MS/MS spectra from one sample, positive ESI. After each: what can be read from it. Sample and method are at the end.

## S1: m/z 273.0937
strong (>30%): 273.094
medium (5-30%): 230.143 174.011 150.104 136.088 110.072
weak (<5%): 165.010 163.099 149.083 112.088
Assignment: No annotation. RT = 7.1 min

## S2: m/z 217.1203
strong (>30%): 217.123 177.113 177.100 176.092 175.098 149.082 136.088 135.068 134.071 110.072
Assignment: Fragments with one fitting formula: 134.071 C7H8N3+, 110.072 C5H8N3+. Often a marker: 110.072 (histidine immonium); isomers are possible. RT = 7.2 min

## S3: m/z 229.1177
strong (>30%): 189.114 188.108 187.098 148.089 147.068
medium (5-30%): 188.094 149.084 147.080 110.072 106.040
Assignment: Fragments with one fitting formula: 110.072 C5H8N3+, 106.040 C5H4N3+. Often a marker: 110.072 (histidine immonium); isomers are possible. RT = 7.2 min

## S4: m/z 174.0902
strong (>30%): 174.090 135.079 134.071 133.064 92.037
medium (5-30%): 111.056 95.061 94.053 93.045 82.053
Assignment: Fragments with one fitting formula: 134.071 C7H8N3+. RT = 7.2 min

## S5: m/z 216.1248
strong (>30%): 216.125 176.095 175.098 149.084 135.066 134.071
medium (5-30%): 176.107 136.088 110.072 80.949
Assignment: Best ion formula, uncertain: C11H14N5+. The call may need more than this one scan. RT = 7.2 min

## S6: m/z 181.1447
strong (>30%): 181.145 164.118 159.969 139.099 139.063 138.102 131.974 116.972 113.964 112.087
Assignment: Best ion formula, uncertain: C9H17N4+. The call may need more than this one scan. RT = 7.2 min

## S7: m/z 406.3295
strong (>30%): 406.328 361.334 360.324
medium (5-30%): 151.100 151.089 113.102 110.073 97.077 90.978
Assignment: Best ion formula, uncertain: C23H45NNaO3+. This scan alone may not settle the call. RT = 7.2 min.
Candidates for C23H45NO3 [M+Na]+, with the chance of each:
- Serinolamide A, CCCCCCCCCCCCCC=CCCC(=O)N(C)C(CO)COC 20%
- other 80%

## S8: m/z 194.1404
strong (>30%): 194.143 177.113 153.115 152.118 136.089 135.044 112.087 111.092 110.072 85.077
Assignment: Fragments with one fitting formula: 112.087 C5H10N3+, 111.092 C6H11N2+, 110.072 C5H8N3+. Often a marker: 110.072 (histidine immonium); isomers are possible. RT = 7.2 min

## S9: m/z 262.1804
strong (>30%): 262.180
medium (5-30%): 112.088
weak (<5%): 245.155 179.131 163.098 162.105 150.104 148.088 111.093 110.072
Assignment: Best ion formula, uncertain: C16H24NO2+. RT = 7.2 min

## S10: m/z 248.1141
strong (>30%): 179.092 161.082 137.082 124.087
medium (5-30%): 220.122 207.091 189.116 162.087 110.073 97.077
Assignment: Fragments with one fitting formula: 137.082 C6H9N4+, 124.087 C6H10N3+. RT = 7.2 min

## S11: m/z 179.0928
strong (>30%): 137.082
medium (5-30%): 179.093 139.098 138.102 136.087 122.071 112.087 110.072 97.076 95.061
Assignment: Fragments: 137.082 C6H9N4+, 136.087 C7H10N3+, 95.061 C5H7N2+. Likely formula C8H10N4O ([M+H]+, ion C8H11N4O+). RT = 7.2 min

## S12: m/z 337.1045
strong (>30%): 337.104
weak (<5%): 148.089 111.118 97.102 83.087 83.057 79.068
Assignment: Likely formula C18H18O5 ([M+Na]+, ion C18H18NaO5+). This scan alone may not settle the call. RT = 7.2 min

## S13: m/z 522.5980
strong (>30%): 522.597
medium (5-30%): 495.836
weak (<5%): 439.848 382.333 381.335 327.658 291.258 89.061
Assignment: Likely inorganic or metal-containing ion. This scan alone may not settle the call. RT = 7.2 min

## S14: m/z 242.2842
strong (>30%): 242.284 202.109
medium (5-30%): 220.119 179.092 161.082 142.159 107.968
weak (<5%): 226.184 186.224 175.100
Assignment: Best ion formula, uncertain: C16H36N+. RT = 7.2 min

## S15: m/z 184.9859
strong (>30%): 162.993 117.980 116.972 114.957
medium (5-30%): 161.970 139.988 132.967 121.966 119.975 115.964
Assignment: Likely inorganic or metal-containing ion. RT = 7.2 min

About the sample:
Acquired on: Q Exactive
Study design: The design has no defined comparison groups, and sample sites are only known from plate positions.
Run details: method: Q Exactive, data-dependent MS/MS; run type: blank
Study: Wide MS Course Human Habitat Group 1
Repository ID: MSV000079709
